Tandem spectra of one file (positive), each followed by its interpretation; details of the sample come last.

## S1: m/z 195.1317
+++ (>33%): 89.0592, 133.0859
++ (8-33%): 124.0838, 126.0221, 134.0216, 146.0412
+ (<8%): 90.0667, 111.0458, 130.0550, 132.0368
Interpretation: Fragments with one fitting formula: 89.0592 C4H9O2+. It comes off at 0.6 min.

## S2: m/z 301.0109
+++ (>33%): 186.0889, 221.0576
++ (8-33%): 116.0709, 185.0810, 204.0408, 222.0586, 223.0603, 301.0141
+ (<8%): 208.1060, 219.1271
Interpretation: Unassigned. It comes off at 0.6 min.

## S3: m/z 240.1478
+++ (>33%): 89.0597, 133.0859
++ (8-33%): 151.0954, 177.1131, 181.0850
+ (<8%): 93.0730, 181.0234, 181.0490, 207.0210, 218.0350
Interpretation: Fragments with one fitting formula: 89.0597 C4H9O2+. It comes off at 1.0 min.

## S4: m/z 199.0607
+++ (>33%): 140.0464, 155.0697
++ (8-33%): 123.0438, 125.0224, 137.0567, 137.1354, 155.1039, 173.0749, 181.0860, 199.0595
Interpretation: [M+H]+ of C9H10O5; best candidate, uncertain: Syringic acid, COc1cc(C(=O)O)cc(OC)c1O. Likely class: Benzene and substituted derivatives. It comes off at 2.0 min.
Candidates for C9H10O5 [M+H]+, with the chance of each: Syringic acid, COc1cc(C(=O)O)cc(OC)c1O, p=0.58; 3-Hydroxy-4,5-dimethoxybenzoic acid, COc1cc(C(=O)O)cc(O)c1OC, p=0.10; something else, p=0.32
Fragment ions: 199.0595: C9H11O5+ precursor; 155.0697: C8H11O3+; 140.0464: C7H8O3+•; 125.0224: C6H5O3+; 123.0438: C7H7O2+

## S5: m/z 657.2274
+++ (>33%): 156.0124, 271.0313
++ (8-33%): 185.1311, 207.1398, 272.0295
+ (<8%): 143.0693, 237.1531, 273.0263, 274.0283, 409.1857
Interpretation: No annotation. It comes off at 2.2 min.

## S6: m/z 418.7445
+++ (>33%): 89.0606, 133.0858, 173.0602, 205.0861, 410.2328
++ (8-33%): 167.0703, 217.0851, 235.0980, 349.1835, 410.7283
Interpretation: Fragments with one fitting formula: 167.0703 C9H11O3+, 133.0858 C6H13O3+. It comes off at 3.0 min.

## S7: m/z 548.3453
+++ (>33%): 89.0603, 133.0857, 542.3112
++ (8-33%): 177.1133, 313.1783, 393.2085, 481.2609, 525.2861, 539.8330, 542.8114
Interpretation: Fragments with one fitting formula: 133.0857 C6H13O3+. It comes off at 3.3 min.

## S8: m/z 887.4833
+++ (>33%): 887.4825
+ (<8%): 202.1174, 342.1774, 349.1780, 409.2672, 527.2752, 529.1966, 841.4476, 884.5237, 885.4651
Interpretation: No annotation. It comes off at 3.6 min.

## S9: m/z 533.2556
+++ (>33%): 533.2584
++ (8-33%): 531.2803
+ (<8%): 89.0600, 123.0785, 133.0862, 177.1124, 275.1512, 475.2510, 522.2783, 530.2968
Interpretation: Fragments with one fitting formula: 133.0862 C6H13O3+, 89.0600 C4H9O2+. It comes off at 3.7 min.

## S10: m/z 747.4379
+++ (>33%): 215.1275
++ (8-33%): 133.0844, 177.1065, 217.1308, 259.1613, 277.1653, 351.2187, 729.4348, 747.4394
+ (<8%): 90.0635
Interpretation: Tentative composition C34H67O17+. This ion alone may not settle the call. It comes off at 3.7 min.
Fragment ions: 747.4394: C34H67O17+ precursor; 277.1653: C13H25O6+; 215.1275: C11H19O4+

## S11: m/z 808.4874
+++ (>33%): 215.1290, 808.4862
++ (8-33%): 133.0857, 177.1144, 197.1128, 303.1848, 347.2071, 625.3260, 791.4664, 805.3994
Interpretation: Fragments with one fitting formula: 133.0857 C6H13O3+. It comes off at 3.8 min.

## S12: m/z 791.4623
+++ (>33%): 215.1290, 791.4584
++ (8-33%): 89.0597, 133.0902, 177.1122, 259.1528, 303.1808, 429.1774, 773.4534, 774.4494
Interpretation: Fragments with one fitting formula: 89.0597 C4H9O2+. It comes off at 3.8 min.

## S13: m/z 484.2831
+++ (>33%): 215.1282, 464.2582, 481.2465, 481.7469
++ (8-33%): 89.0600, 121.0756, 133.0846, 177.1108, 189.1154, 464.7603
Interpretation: Fragments with one fitting formula: 121.0756 C7H9N2+, 89.0600 C4H9O2+. It comes off at 3.9 min.

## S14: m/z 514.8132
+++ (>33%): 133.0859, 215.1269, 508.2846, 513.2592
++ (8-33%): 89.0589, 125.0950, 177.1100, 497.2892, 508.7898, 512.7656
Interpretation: Fragments with one fitting formula: 133.0859 C6H13O3+, 89.0589 C4H9O2+. It comes off at 3.9 min.

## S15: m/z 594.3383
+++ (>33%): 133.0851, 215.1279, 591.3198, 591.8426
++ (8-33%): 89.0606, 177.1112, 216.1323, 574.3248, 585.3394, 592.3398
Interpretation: Unknown. It comes off at 4.0 min.

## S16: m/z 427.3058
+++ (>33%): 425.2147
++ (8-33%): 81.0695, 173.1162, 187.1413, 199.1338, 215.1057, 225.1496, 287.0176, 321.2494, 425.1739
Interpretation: Fragments with one fitting formula: 81.0695 C6H9+. It comes off at 4.2 min.

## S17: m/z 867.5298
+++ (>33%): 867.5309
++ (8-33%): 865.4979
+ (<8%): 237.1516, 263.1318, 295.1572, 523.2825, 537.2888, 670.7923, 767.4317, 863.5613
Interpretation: No annotation. It comes off at 4.3 min.

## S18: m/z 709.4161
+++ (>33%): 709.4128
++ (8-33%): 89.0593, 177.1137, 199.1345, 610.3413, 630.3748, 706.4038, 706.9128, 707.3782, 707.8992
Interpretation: Fragments with one fitting formula: 89.0593 C4H9O2+. It comes off at 4.4 min.

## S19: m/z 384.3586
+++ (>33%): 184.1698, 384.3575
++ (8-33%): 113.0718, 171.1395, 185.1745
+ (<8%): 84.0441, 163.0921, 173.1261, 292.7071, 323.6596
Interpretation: Tentative composition C22H46N3O2+. It comes off at 4.7 min.
Fragment ions: 384.3575: C22H46N3O2+ precursor; 184.1698: C11H22NO+; 84.0441: C4H6NO+

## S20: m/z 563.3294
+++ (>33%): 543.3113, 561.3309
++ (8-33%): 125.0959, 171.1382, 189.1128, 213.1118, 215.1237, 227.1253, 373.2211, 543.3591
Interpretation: Fragments with one fitting formula: 171.1382 C10H19O2+, 125.0959 C8H13O+. It comes off at 4.8 min.

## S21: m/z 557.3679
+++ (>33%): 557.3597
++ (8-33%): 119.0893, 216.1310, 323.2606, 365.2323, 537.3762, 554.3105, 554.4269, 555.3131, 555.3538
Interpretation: Unassigned. It comes off at 4.9 min.

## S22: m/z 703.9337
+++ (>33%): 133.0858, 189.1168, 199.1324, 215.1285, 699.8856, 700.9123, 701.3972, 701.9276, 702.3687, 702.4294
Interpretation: Fragments with one fitting formula: 133.0858 C6H13O3+. It comes off at 5.0 min.

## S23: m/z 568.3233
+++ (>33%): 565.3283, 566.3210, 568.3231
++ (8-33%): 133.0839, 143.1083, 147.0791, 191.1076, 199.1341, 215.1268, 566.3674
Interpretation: Unknown. It comes off at 5.1 min.

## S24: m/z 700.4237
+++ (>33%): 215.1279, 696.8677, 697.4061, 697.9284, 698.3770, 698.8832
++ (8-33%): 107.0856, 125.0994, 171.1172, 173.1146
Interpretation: Tentative composition C36H62NO12+. This ion alone may not settle the call. It comes off at 5.2 min.

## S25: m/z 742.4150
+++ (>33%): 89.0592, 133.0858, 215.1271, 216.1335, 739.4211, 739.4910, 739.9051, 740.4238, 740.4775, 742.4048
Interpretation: Fragments with one fitting formula: 133.0858 C6H13O3+, 89.0592 C4H9O2+. It comes off at 5.2 min.

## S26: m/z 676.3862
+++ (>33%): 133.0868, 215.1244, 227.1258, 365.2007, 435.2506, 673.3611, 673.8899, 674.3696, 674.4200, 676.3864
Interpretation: No annotation. It comes off at 5.2 min.

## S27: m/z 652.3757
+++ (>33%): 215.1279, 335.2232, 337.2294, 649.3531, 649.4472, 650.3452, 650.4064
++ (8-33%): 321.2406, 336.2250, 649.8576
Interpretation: No annotation. It comes off at 5.2 min.

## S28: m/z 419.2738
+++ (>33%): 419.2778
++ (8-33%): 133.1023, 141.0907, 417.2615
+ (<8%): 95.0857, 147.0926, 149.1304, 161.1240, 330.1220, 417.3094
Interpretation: Fragments with one fitting formula: 141.0907 C8H13O2+, 95.0857 C7H11+. It comes off at 5.3 min.

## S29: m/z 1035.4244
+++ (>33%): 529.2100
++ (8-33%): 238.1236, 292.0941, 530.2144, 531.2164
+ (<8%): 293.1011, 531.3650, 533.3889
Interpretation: The ion is C64H60N4NaO8+. Some main peaks are unassigned, so the spectrum may be mixed. It comes off at 5.6 min.

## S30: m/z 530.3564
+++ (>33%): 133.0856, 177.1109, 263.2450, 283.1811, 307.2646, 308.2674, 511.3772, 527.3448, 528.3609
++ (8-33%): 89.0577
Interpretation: Fragments with one fitting formula: 133.0856 C6H13O3+. It comes off at 5.8 min.

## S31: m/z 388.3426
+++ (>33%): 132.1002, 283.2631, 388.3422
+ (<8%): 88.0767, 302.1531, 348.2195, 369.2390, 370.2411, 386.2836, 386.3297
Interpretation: The ion is C22H46NO4+. A better scan would help confirm this. It comes off at 6.0 min.

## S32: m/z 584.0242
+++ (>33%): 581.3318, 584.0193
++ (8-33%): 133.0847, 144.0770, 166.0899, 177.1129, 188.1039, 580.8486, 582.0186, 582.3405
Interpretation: Unknown. It comes off at 6.2 min.

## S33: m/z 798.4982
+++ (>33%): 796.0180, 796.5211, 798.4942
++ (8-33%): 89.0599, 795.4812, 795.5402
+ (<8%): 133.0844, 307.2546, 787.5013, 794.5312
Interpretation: Fragments with one fitting formula: 89.0599 C4H9O2+. It comes off at 6.2 min.

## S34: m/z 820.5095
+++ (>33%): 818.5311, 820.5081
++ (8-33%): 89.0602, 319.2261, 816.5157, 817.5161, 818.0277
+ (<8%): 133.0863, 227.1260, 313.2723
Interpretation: Fragments with one fitting formula: 133.0863 C6H13O3+, 89.0602 C4H9O2+. It comes off at 6.2 min.
